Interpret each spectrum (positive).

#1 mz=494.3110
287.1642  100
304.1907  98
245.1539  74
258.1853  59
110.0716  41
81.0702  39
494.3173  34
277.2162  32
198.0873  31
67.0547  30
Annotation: Likely formula C27H43NO7 ([M+H]+, ion C27H44NO7+). A better scan would help confirm this. Observed at 213 s.
Annotated peaks: 67.0547 C5H7+ | 81.0702 C6H9+ | 245.1539 C16H21O2+ | 258.1853 C17H24NO+ | 277.2162 C18H29O2+ | 287.1642 C18H23O3+ | 304.1907 C18H26NO3+ | 494.3173 C27H44NO7+ (precursor)

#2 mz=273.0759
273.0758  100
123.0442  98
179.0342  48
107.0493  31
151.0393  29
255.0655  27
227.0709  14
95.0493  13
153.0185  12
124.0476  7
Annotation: Tentatively BIDD:ER0071, O=C1c2c(O)cc(O)cc2OCC1c1ccc(O)cc1 (C15H12O5, [M+H]+). Likely class: Isoflavonoids. Observed at 207 s.
Annotated peaks: 95.0493 C6H7O+ | 107.0493 C7H7O+ | 123.0442 C7H7O2+ | 151.0393 C8H7O3+ | 153.0185 C7H5O4+ | 179.0342 C9H7O4+ | 227.0709 C14H11O3+ | 255.0655 C15H11O4+ | 273.0758 C15H13O5+ (precursor)
Possible structures for C15H12O5 [M+H]+ (probability): BIDD:ER0071, O=C1c2c(O)cc(O)cc2OCC1c1ccc(O)cc1, p=52% | 6-Hydroxydihydrodaidzein, O=C1c2cc(O)c(O)cc2OCC1c1ccc(O)cc1, p=18% | 8-Hydroxydihydrodaidzein, O=C1c2ccc(O)c(O)c2OCC1c1ccc(O)cc1, p=5% | 7,8-dihydroxy-3-(4-hydroxyphenyl)-3,4-dihydrochromen-2-one, O=C1Oc2c(ccc(O)c2O)CC1c1ccc(O)cc1, p=4% | something else, p=21%

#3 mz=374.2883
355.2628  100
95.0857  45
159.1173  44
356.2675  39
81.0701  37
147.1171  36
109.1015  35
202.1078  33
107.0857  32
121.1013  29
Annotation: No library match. No confident formula. Small ions: 159.1173 C12H15+, 147.1171 C11H15+, 109.1015 C8H13+, 107.0857 C8H11+, 95.0857 C7H11+, 81.0701 C6H9+. Observed at 217 s.

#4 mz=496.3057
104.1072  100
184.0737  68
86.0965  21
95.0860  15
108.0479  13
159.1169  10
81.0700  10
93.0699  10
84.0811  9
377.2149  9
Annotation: Ion formula probably C23H47NO8P+. Likely class: Glycerophospholipids. Observed at 209 s.
Annotated peaks: 81.0700 C6H9+ | 84.0811 C5H10N+ | 86.0965 C5H12N+ | 93.0699 C7H9+ | 95.0860 C7H11+ | 104.1072 C5H14NO+ | 159.1169 C12H15+ | 184.0737 C5H15NO4P+

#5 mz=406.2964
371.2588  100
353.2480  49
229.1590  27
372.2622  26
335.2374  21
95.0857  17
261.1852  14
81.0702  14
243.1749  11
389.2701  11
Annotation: [M+NH4]+ of C24H36O4; a weak lead is 3,12-Diketocholanic acid, CC(CCC(=O)O)C1CCC2C3CCC4CC(=O)CCC4(C)C3CC(=O)C12C or something close to it. Likely class: Steroids and steroid derivatives. A better scan would help confirm this. Observed at 213 s.
Annotated peaks: 81.0702 C6H9+ | 95.0857 C7H11+ | 229.1590 C16H21O+ | 243.1749 C17H23O+ | 261.1852 C17H25O2+ | 335.2374 C24H31O+ | 353.2480 C24H33O2+ | 371.2588 C24H35O3+ | 389.2701 C24H37O4+
Possible structures for C24H36O4 [M+NH4]+ (probability): 3,12-Diketocholanic acid, CC(CCC(=O)O)C1CCC2C3CCC4CC(=O)CCC4(C)C3CC(=O)C12C, p=39% | 3,6-Diketocholanic acid, CC(CCC(=O)O)C1CCC2C3CC(=O)C4CC(=O)CCC4(C)C3CCC12C, p=5% | something else, p=56%

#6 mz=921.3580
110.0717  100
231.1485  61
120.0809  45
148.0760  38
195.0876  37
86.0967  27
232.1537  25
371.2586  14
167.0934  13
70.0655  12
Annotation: Ion formula probably C42H53N10O12S+. A better scan would help confirm this. Observed at 217 s.
Annotated peaks: 70.0655 C4H8N+ | 86.0967 C5H12N+ | 110.0717 C5H8N3+ | 120.0809 C8H10N+ | 148.0760 C9H10NO+ | 167.0934 C7H11N4O+ | 231.1485 C14H19N2O+

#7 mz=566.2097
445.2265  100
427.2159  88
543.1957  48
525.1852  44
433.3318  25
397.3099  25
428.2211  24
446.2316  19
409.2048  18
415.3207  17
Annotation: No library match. No confident formula. Observed at 213 s.

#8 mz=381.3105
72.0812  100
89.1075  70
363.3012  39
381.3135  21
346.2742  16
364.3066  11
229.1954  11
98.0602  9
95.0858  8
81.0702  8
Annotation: Likely formula C22H40N2O3 ([M+H]+, ion C22H41N2O3+). Observed at 212 s.
Annotated peaks: 72.0812 C4H10N+ | 81.0702 C6H9+ | 89.1075 C4H13N2+ | 95.0858 C7H11+ | 98.0602 C5H8NO+ | 346.2742 C22H36NO2+ | 363.3012 C22H39N2O2+ | 381.3135 C22H41N2O3+ (precursor)
Possible structures for C22H40N2O3 [M+H]+ (probability): CCCCCC(O)C=CC1CCC(=O)C1CCCCC(=O)NCCCCN (in silico), p=11% | something else, p=89%

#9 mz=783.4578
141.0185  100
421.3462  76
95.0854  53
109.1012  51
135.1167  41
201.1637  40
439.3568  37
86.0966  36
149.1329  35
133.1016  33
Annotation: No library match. No confident formula. Small ions: 149.1329 C11H17+, 135.1167 C10H15+, 109.1012 C8H13+, 95.0854 C7H11+, 86.0966 C5H12N+. Observed at 211 s.

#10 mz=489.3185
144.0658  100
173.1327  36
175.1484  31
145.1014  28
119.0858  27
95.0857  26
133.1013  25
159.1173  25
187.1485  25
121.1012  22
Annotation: The ion is C29H45O6+. Observed at 219 s.
Annotated peaks: 95.0857 C7H11+ | 119.0858 C9H11+ | 145.1014 C11H13+ | 159.1173 C12H15+ | 173.1327 C13H17+ | 175.1484 C13H19+ | 187.1485 C14H19+
Possible structures for C29H44O6 [M+H]+ (probability): CC1(C)CCC2(C(=O)O)CCC3=C(CCC4C3(C)CCC3C4(C)CC(O)C(O)C3(C)C(=O)O)C2C1, p=20% | something else, p=80%

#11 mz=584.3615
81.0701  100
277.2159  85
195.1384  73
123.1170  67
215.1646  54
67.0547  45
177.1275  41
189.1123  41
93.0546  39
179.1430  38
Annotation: Ion formula probably C27H54NO12+. Observed at 209 s.
Annotated peaks: 67.0547 C5H7+ | 81.0701 C6H9+ | 93.0546 C3H9O3+ | 123.1170 C9H15+ | 177.1275 C12H17O+ | 179.1430 C12H19O+ | 189.1123 C9H17O4+ | 195.1384 C12H19O2+ | 215.1646 C12H23O3+ | 277.2159 C18H29O2+

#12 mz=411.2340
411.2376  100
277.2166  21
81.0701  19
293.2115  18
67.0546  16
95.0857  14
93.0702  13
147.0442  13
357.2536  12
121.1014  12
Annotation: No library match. No confident formula. Small ions: 95.0857 C7H11+, 93.0702 C7H9+, 81.0701 C6H9+, 67.0546 C5H7+. Observed at 208 s.

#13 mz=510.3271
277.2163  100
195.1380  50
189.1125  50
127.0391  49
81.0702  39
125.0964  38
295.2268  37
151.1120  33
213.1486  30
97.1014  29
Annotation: Likely formula C24H44O10 ([M+NH4]+, ion C24H48NO10+). A better scan would help confirm this. Observed at 210 s.
Annotated peaks: 81.0702 C6H9+ | 97.1014 C7H13+ | 125.0964 C8H13O+ | 127.0391 C6H7O3+ | 151.1120 C10H15O+ | 189.1125 C9H17O4+ | 195.1380 C12H19O2+ | 213.1486 C12H21O3+ | 277.2163 C18H29O2+

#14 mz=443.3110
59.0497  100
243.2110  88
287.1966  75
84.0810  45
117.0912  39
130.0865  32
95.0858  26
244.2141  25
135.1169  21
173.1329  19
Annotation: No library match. Formula candidates: C23H43N2O6+, score 0.60. Top candidate: [M+H]+ of C23H42N2O6. Assuming C23H43N2O6+: fragments: 287.1966 C14H27N2O4+, 243.2110 C18H27+, 173.1329 C13H17+, 135.1169 C10H15+, 130.0865 C6H12NO2+, 117.0912 C6H13O2+, 95.0858 C7H11+, 84.0810 C5H10N+, 59.0497 C3H7O+. Observed at 217 s.

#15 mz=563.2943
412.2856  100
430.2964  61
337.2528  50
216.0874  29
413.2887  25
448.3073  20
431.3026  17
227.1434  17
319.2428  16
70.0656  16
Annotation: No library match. No confident formula. Small ions: 70.0656 C4H8N+. Observed at 207 s.

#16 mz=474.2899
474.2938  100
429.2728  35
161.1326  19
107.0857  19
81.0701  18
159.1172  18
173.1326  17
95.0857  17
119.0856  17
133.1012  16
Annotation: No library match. No confident formula. Small ions: 173.1326 C13H17+, 161.1326 C12H17+, 159.1172 C12H15+, 119.0856 C9H11+, 107.0857 C8H11+, 95.0857 C7H11+, 81.0701 C6H9+. Observed at 206 s.

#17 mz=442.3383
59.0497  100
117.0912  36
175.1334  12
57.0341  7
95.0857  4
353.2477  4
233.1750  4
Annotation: [M+NH4]+ of C21H44O8, probably PPG (7), CC(O)COC(C)COC(C)COC(C)COC(C)COC(C)COC(C)CO. Likely class: Organooxygen compounds. Observed at 220 s.
Annotated peaks: 57.0341 C3H5O+ | 59.0497 C3H7O+ | 95.0857 C7H11+ | 117.0912 C6H13O2+ | 175.1334 C9H19O3+ | 233.1750 C12H25O4+
Possible structures for C21H44O8 [M+NH4]+ (probability): PPG (7), CC(O)COC(C)COC(C)COC(C)COC(C)COC(C)COC(C)CO, p=83% | CC(O)COCC(C)OCC(C)OCC(C)OCC(C)OCC(C)OCC(C)O, p=3% | something else, p=14%

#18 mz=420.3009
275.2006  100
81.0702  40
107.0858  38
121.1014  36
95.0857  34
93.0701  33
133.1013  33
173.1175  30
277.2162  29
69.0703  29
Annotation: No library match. No confident formula. Small ions: 107.0858 C8H11+, 95.0857 C7H11+, 93.0701 C7H9+, 81.0702 C6H9+, 69.0703 C5H9+. Observed at 214 s.

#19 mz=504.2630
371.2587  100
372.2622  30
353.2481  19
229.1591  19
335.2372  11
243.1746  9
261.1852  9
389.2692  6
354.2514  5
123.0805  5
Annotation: The ion is C24H42NO8S+. Observed at 213 s.

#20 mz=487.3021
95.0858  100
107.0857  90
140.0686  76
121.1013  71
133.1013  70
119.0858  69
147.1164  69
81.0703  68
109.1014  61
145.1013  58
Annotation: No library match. No confident formula. Small ions: 147.1164 C11H15+, 145.1013 C11H13+, 119.0858 C9H11+, 109.1014 C8H13+, 107.0857 C8H11+, 95.0858 C7H11+, 81.0703 C6H9+. Observed at 208 s.

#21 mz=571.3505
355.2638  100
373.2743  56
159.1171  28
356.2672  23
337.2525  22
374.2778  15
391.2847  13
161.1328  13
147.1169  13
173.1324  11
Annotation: Likely formula C30H50O10 ([M+H]+, ion C30H51O10+). Likely class: Steroids and steroid derivatives. Observed at 212 s.
Annotated peaks: 147.1169 C11H15+ | 159.1171 C12H15+ | 161.1328 C12H17+ | 173.1324 C13H17+ | 373.2743 C24H37O3+ | 391.2847 C24H39O4+
Possible structures for C30H50O10 [M+H]+ (probability): CC(CCC(=O)O)C1CCC2C3C(O)C(O)C4CC(OC5OC(CO)C(O)C(O)C5O)CCC4(C)C3CCC12C, p=10% | CC(CCC(=O)O)C1CCC2C3C(O)C(OC4OC(CO)C(O)C(O)C4O)C4CC(O)CCC4(C)C3CCC12C (in silico), p=6% | something else, p=84%

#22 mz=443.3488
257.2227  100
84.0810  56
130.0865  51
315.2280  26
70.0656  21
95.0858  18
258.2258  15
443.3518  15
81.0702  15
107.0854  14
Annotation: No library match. Formula candidates: C24H47N2O5+, score 0.71. Assuming C24H47N2O5+: main product ions: 315.2280 C16H31N2O4+, 257.2227 C14H29N2O2+, 130.0865 C6H12NO2+, 107.0854 C8H11+, 95.0858 C7H11+, 84.0810 C5H10N+, 81.0702 C6H9+, 70.0656 C4H8N+. Observed at 209 s.

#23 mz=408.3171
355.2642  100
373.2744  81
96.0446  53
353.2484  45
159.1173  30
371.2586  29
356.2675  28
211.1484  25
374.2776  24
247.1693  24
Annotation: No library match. No confident formula. Small ions: 159.1173 C12H15+. Observed at 206 s.

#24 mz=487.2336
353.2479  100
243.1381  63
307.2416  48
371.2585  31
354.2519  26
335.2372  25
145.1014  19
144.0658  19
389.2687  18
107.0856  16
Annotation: Likely formula C24H38O8S ([M+H]+, ion C24H39O8S+). Likely class: Steroids and steroid derivatives. Observed at 211 s.
Annotated peaks: 107.0856 C8H11+ | 145.1014 C11H13+ | 243.1381 C16H19O2+ | 307.2416 C23H31+ | 389.2687 C24H37O4+

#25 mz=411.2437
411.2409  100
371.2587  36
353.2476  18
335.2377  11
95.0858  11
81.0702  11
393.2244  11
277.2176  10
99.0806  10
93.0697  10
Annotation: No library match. No confident formula. Small ions: 95.0858 C7H11+, 93.0697 C7H9+, 81.0702 C6H9+. Observed at 212 s.

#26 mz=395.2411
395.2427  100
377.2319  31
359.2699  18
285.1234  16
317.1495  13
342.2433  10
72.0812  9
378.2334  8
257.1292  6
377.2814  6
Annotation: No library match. No confident formula. Mass differences fit H2O to 377.2319. Small ions: 72.0812 C4H10N+. Observed at 213 s.

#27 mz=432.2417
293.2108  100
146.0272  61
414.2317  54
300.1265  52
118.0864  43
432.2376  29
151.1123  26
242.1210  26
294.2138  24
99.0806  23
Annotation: Ion formula probably C21H38NO6S+. A better scan would help confirm this. Observed at 214 s.
Annotated peaks: 99.0806 C6H11O+ | 118.0864 C5H12NO2+ | 146.0272 C5H8NO2S+ | 151.1123 C10H15O+ | 242.1210 C12H20NO2S+ | 293.2108 C18H29O3+ | 300.1265 C14H22NO4S+ | 414.2317 C21H36NO5S+ | 432.2376 C21H38NO6S+ (precursor)

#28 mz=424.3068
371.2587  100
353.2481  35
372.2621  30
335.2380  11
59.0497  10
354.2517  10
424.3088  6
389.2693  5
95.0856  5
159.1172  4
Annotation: [M+NH4]+ of C24H38O5; probably 3-Dehydrocholic acid, CC(CCC(=O)O)C1CCC2C3C(O)CC4CC(=O)CCC4(C)C3CC(O)C12C or a near isomer. Likely class: Steroids and steroid derivatives. Observed at 218 s.
Annotated peaks: 59.0497 C3H7O+ | 95.0856 C7H11+ | 159.1172 C12H15+ | 335.2380 C24H31O+ | 353.2481 C24H33O2+ | 371.2587 C24H35O3+ | 389.2693 C24H37O4+ | 424.3088 C24H42NO5+ (precursor)
Possible structures for C24H38O5 [M+NH4]+ (probability): 3-Dehydrocholic acid, CC(CCC(=O)O)C1CCC2C3C(O)CC4CC(=O)CCC4(C)C3CC(O)C12C, p=39% | something else, p=61%

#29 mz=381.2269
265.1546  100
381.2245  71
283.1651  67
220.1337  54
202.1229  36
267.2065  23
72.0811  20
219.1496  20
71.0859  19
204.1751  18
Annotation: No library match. No confident formula. Small ions: 72.0811 C4H10N+, 71.0859 C5H11+. Observed at 216 s.

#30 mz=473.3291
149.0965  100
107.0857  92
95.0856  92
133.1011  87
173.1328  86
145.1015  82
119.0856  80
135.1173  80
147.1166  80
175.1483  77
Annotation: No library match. No confident formula. Small ions: 173.1328 C13H17+, 149.0965 C10H13O+, 147.1166 C11H15+, 145.1015 C11H13+, 135.1173 C10H15+, 119.0856 C9H11+, 107.0857 C8H11+, 95.0856 C7H11+. Observed at 212 s.

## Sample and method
Species: Mus musculus
Acquired on: Q Exactive
Method: C18 UHPLC, Q Exactive, positive mode
Material: feces
Strain: C57BL/6N
Project: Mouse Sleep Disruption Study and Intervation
